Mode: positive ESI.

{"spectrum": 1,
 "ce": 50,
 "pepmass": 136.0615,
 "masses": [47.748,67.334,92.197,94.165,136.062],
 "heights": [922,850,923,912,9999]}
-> The ion is C5H6N5+. A better scan would help confirm this. Eluted at 7.8 min.

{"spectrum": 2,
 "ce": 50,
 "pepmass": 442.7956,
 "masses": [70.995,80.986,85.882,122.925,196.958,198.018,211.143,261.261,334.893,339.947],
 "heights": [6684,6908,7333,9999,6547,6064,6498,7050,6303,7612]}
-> Likely inorganic or metal-containing ion. (p = 0.65). Eluted at 7.8 min.

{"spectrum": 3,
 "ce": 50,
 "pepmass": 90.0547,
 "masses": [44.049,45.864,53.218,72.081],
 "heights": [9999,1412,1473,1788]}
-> Tentatively Alanine, CC(N)C(=O)O (C3H7NO2, [M+H]+). (p = 0.51). Eluted at 7.8 min.
Structure candidates for C3H7NO2 [M+H]+, most likely first: Alanine, CC(N)C(=O)O: 0.51 | Sarcosine, CNCC(=O)O: 0.13 | something else: 0.36
Peak assignments: 44.049 C2H6N+ (CH2O2 lost)

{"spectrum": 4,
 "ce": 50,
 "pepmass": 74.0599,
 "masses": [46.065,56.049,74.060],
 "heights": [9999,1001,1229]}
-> Tentatively Dimethylformamide, CN(C)C=O (C3H7NO, [M+H]+). (p = 0.53) The spectrum may be mixed. Eluted at 7.8 min.
Structure candidates for C3H7NO [M+H]+, most likely first: Dimethylformamide, CN(C)C=O: 0.53 | N-Methylacetamide, CNC(C)=O: 0.13 | Aminoacetone, CC(=O)CN: 0.04 | Propanamide, CCC(N)=O: 0.03 | something else: 0.27
Peak assignments: 74.060 precursor | 56.049 C3H6N+ (H2O lost) | 46.065 C2H8N+ (CO lost)

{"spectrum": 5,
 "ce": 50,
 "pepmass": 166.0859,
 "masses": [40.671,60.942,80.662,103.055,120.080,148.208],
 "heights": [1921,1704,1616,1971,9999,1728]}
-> C9H12NO2+; most likely C9H11NO2 as [M+H]+. No structure assigned. (p = 0.86). Eluted at 7.8 min.
Structure candidates for C9H11NO2 [M+H]+, most likely first: Phenylalanine, NC(Cc1ccccc1)C(=O)O: 0.37 | something else: 0.63
Peak assignments: 120.080 C8H10N+ (CH2O2 lost) | 103.055 C8H7+ (CH5NO2 lost)

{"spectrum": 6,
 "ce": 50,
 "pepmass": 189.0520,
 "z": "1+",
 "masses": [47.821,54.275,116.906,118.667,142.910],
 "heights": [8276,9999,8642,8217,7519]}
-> The ion is C6H14KO4+. This ion alone may not settle the call. Some main peaks are unassigned, so the spectrum may be mixed. Eluted at 7.9 min.

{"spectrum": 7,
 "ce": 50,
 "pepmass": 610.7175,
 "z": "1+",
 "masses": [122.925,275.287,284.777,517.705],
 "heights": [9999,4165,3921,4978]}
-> Likely inorganic or metal-containing ion. (p = 0.65). Eluted at 7.9 min.

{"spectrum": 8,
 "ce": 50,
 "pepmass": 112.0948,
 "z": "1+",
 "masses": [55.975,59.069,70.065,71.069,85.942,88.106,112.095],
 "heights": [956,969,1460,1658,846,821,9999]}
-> The ion is C6H11N2+. What was isolated is the M+1 isotope of that ion. Eluted at 7.9 min.

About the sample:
Organism: Homo sapiens (uninfected)
Instrument: Thermo Orbitrap Exploris 240
Health: uninfected
Material: red blood cells
Treatment: vehicle (DMSO)
Time: 12 h
Sample: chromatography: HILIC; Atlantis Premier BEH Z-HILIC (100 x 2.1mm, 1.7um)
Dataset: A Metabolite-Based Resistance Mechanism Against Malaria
